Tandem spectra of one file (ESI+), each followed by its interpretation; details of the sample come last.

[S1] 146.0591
top, over 70%: 146.059 [C9H8NO+ precursor]
mid, 10 to 30%: 91.054 [C7H7+ (loss of C2HNO)]
low, up to 10%: 118.064 [C8H8N+ (loss of CO)]
Annotation: The ion is C9H8NO+. Estimated probability 1.00. Retention time: 1.3 min.

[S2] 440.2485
top, over 70%: 229.155 [C11H21N2O3+]
high, 30 to 70%: 70.065 [C4H8N+]	232.061	440.250 [C20H34N5O6+ precursor]
mid, 10 to 30%: 167.081 [C8H11N2O2+]	195.077 [C9H11N2O3+]	309.146
low, up to 10%: 116.070	125.071 [C6H9N2O+]
Annotation: Tentative composition C20H34N5O6+. This spectrum alone may not be enough to confirm it. Estimated probability 0.57. Retention time: 1.5 min.
Ranked candidates for C20H33N5O6 [M+H]+: CC(C)C(NC(=O)C1CCCN1)C(=O)N1CCCC1C(=O)NC(CCC(N)=O)C(=O)O (in silico) (0.08); CC(C)C(N)C(=O)N1CCCC1C(=O)N1CCCC1C(=O)NC(CCC(N)=O)C(=O)O (in silico) (0.03); something else (0.89)

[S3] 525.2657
top, over 70%: 244.129 [C10H18N3O4+]
high, 30 to 70%: 70.065 [C4H8N+]
mid, 10 to 30%: 86.096 [C5H12N+]	147.076 [C5H11N2O3+]	217.119	314.171	525.267 [C23H37N6O8+ precursor]
low, up to 10%: 84.044	183.148 [C10H19N2O+]	211.144 [C11H19N2O2+]	316.187	379.198
Annotation: Ion C23H37N6O8+, likely [M+H]+ of C23H36N6O8; structure open. Likely class: Polypeptides. Estimated probability 0.89. Retention time: 3.8 min.
Ranked candidates for C23H36N6O8 [M+H]+: CC(C)CC(NC(=O)CNC(=O)C1CCC(=O)N1)C(=O)N1CCCC1C(=O)NC(CCC(N)=O)C(=O)O (in silico) (0.09); CCC(C)C(NC(=O)CNC(=O)C1CCC(=O)N1)C(=O)N1CCCC1C(=O)NC(CCC(N)=O)C(=O)O (in silico) (0.04); something else (0.87)

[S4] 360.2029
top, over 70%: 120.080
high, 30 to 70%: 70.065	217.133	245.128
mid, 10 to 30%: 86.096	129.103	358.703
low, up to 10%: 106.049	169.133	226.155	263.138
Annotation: Low-mass fragments fit 106.049 C3H8NO3+, 86.096 C5H12N+, 70.065 C4H8N+. Commonly read as 86.096 (leucine or isoleucine immonium), 70.065 (proline immonium), though other structures fit. Retention time: 4.0 min.

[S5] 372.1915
top, over 70%: 132.081 [C9H10N+]
high, 30 to 70%: 70.065 [C4H8N+]	128.070 [C6H10NO2+]	257.128 [C15H17N2O2+ (loss of C5H9NO2)]	372.191 [C20H26N3O4+ precursor]
mid, 10 to 30%: 120.080 [C8H10N+]	133.084	201.138 [C13H17N2+ (loss of C7H9NO4)]	230.114 [C9H16N3O4+ (loss of C11H10)]	275.139 [C15H19N2O3+ (loss of C5H7NO)]
low, up to 10%: 100.075 [C5H10NO+]	105.069 [C8H9+]	116.070 [C5H10NO2+]	213.086 [C9H13N2O4+ (loss of C11H13N)]
Annotation: Ion C20H26N3O4+, likely [M+H]+ of C20H25N3O4; structure open. Likely class: Carboxylic acids and derivatives. Estimated probability 0.72. Retention time: 4.4 min.

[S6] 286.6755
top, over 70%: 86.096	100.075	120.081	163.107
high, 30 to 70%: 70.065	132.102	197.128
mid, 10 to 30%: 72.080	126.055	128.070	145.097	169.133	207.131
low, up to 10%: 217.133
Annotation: Low-mass fragments fit 86.096 C5H12N+, 72.080 C4H10N+, 70.065 C4H8N+. Commonly read as 86.096 (leucine or isoleucine immonium), 70.065 (proline immonium), though other structures fit. Retention time: 6.0 min.

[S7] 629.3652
top, over 70%: 183.149 [C10H19N2O+]	629.364 [C32H49N6O7+ precursor]
high, 30 to 70%: 127.086 [C6H11N2O+]	155.081 [C7H11N2O2+]	328.222 [C16H30N3O4+]
mid, 10 to 30%: 70.065 [C4H8N+]	211.144 [C11H19N2O2+]	231.170 [C11H23N2O3+]	284.139 [C16H18N3O2+]
low, up to 10%: 86.096 [C5H12N+]	120.080 [C8H10N+]	217.133 [C13H17N2O+]	245.128 [C14H17N2O2+]	302.149 [C16H20N3O3+]
Annotation: Tentatively CCC(C)C(NC(=O)C1CCCN1C(=O)C(Cc1ccccc1)NC(=O)C1CCCN1C(=O)CN)C(=O)NC(C(=O)O)C(C)C or a related isomer (C32H48N6O7, [M+H]+). Likely class: Polypeptides. Estimated probability 0.52. Retention time: 6.1 min.
Ranked candidates for C32H48N6O7 [M+H]+: CCC(C)C(NC(=O)C1CCCN1C(=O)C(Cc1ccccc1)NC(=O)C1CCCN1C(=O)CN)C(=O)NC(C(=O)O)C(C)C (0.42); CC(C)CC(NC(=O)C1CCCN1C(=O)C(Cc1ccccc1)NC(=O)C1CCCN1C(=O)CN)C(=O)NC(C(=O)O)C(C)C (in silico) (0.07); something else (0.51)

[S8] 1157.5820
top, over 70%: 1157.582 [C53H81N12O17+ precursor]
high, 30 to 70%: 440.250
mid, 10 to 30%: 229.154 [C11H21N2O3+]	718.340
low, up to 10%: 212.102 [C9H14N3O3+]	419.192	534.220	553.333	587.245	605.256	647.303	690.345	700.329	929.434
Annotation: Tentative composition C53H81N12O17+. Estimated probability 0.51. Retention time: 6.2 min.

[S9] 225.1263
top, over 70%: 147.080 [C10H11O+ (loss of C6H6)]
mid, 10 to 30%: 91.054 [C7H7+ (loss of C9H10O)]	128.061	225.127 [C16H17O+ precursor]
low, up to 10%: 107.049 [C7H7O+ (loss of C9H10)]
Annotation: Ion C16H17O+, likely [M+H]+ of C16H16O; structure open. Estimated probability 0.88. Retention time: 13.4 min.
Ranked candidates: 2,2-diphenyloxolane, c1ccc(C2(c3ccccc3)CCCO2)cc1 as [M+H]+ (0.08); 1-(2-benzylphenoxy)propan-2-ol, CC(O)COc1ccccc1Cc1ccccc1 as [M+H-H2O]+ (0.03); something else (0.89)

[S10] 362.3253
top, over 70%: 283.263 [C18H35O2+ (loss of C2H9NO2)]
mid, 10 to 30%: 126.043
low, up to 10%: 313.207
Annotation: Tentatively 2-(2-hydroxyethoxy)ethyl hexadecanoate, CCCCCCCCCCCCCCCC(=O)OCCOCCO or a related isomer (C20H40O4, [M+NH4]+). Estimated probability 0.53. Retention time: 15.9 min.
Ranked candidates for C20H40O4 [M+NH4]+: 2-(2-hydroxyethoxy)ethyl hexadecanoate, CCCCCCCCCCCCCCCC(=O)OCCOCCO (0.53); something else (0.47)

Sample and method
Organism: Burkholderia multivorans
Mass spectrometer: impact II
Preparation in this study: Culture extracts by ethyl acetate or SPE, LC-MS/MS on a Bruker impact II QTOF, centroided mzXML, feature-based molecular networking with MZmine 2.
Run details: extract: solid-phase extraction; strain: CF1; medium: LB; time: 48 h
Study: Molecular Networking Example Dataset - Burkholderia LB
Keywords: Burkholderia, ornibactin
